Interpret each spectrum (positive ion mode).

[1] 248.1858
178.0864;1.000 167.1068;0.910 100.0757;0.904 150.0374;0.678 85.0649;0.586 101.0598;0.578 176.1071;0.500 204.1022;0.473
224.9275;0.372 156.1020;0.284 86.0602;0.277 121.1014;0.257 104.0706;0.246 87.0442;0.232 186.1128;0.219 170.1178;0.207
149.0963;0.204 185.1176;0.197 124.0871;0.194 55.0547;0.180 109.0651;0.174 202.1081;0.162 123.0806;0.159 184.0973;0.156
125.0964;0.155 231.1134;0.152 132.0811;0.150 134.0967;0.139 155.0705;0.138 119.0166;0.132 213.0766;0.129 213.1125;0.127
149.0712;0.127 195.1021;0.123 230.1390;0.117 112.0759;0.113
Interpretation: Fragments: 167.1068 C10H15O2+, 85.0649 C5H9O+. Ion formula probably C12H26NO4+. Eluted at 1.2 min.

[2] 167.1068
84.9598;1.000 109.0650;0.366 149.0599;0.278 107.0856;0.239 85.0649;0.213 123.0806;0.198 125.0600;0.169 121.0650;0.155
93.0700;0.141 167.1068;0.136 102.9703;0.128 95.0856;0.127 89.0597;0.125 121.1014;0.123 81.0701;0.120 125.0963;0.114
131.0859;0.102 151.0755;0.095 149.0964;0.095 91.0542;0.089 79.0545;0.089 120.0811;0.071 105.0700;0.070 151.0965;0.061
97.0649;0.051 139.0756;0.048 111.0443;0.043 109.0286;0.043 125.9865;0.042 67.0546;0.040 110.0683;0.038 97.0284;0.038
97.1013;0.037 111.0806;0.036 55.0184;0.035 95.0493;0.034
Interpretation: Fragment formulas: 109.0650 C7H9O+, 107.0856 C8H11+, 85.0649 C5H9O+. C10H15O2+; most likely C10H14O2 as [M+H]+. No structure assigned. Eluted at 1.2 min.

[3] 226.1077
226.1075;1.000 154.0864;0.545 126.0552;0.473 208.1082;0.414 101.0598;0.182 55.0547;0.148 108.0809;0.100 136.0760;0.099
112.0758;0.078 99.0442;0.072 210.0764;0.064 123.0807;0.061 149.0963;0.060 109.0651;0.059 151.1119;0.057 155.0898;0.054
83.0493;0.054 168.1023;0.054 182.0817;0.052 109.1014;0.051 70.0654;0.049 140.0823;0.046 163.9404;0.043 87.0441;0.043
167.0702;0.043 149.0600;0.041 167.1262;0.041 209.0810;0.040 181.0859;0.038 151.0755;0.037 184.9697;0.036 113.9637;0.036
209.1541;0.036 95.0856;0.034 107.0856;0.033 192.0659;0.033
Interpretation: C11H16NO4+; most likely C11H15NO4 as [M+H]+. No structure assigned. Eluted at 1.2 min.

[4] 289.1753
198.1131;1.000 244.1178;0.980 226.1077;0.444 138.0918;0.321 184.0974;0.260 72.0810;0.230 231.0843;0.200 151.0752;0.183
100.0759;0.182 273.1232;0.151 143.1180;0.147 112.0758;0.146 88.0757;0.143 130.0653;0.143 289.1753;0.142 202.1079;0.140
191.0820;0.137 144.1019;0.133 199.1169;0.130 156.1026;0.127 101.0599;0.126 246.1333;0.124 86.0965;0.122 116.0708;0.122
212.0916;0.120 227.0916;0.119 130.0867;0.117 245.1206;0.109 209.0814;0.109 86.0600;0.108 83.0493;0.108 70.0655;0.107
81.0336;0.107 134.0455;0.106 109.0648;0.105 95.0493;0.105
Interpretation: Ranked ion formulas (unconfirmed): C13H25N2O5+ (88% of fragment height). Neutral losses: C2H7N to 244.1178, C3H9NO2 to 198.1131, C6H10O4 to 143.1180, C8H13NO5 to 86.0965. Low-mass fragments fit 143.1180 C7H15N2O+, 138.0918 C8H12NO+, 112.0758 C6H10NO+, 100.0759 C5H10NO+, 72.0810 C4H10N+. Eluted at 1.2 min.

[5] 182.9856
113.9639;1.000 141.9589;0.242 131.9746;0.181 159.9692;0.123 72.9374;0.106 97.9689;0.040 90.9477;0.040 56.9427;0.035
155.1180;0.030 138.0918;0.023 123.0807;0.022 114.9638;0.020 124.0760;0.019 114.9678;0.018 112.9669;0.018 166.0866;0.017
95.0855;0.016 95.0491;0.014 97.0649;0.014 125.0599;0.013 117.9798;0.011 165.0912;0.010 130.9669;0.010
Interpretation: Likely inorganic or metal-containing ion. Eluted at 1.2 min.

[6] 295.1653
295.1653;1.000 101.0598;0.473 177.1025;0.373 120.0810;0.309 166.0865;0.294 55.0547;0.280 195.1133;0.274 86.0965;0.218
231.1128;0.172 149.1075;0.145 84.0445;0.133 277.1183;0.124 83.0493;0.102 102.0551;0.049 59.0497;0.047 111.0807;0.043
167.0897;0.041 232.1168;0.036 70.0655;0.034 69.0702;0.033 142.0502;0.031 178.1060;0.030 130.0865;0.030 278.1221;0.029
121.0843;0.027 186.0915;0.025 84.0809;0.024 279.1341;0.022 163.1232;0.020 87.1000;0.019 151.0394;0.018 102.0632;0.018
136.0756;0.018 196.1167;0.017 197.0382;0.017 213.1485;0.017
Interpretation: [M+H]+ of C15H22N2O4; probably Ile-Tyr, CCC(C)C(N)C(=O)NC(Cc1ccc(O)cc1)C(=O)O or a near isomer. Class: Carboxylic acids and derivatives. A better scan would help confirm this. Eluted at 1.2 min.
Candidates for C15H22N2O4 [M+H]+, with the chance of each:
- H-Leu-Tyr-OH, CC(C)CC(N)C(=O)NC(Cc1ccc(O)cc1)C(=O)O 15%
- Ile-Tyr, CCC(C)C(N)C(=O)NC(Cc1ccc(O)cc1)C(=O)O 9%
- none of these 76%

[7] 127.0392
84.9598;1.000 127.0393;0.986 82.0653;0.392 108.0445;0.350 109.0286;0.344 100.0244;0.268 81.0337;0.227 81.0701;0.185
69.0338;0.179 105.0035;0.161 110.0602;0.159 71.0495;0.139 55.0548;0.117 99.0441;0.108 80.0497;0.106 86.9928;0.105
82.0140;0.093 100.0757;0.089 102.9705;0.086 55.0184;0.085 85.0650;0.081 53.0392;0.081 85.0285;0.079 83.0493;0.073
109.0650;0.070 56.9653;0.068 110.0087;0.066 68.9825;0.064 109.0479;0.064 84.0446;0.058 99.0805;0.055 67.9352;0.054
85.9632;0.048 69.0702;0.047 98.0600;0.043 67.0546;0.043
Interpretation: Ion formula probably C6H7O3+. A better scan would help confirm this. Some main peaks are unassigned, so the spectrum may be mixed. Eluted at 1.3 min.

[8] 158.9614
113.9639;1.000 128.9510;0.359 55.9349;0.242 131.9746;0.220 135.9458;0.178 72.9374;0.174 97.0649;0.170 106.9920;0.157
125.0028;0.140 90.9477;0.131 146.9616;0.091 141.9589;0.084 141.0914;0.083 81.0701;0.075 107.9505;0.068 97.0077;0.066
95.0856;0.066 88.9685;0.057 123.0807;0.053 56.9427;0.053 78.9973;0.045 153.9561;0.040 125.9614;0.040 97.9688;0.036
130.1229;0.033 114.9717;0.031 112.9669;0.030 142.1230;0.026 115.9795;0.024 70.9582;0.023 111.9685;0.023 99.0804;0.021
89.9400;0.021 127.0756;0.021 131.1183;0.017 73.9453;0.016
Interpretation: Likely inorganic or metal-containing ion. Eluted at 1.3 min.

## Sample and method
Sample origin: Homo sapiens
Mass spectrometer: Q Exactive
Study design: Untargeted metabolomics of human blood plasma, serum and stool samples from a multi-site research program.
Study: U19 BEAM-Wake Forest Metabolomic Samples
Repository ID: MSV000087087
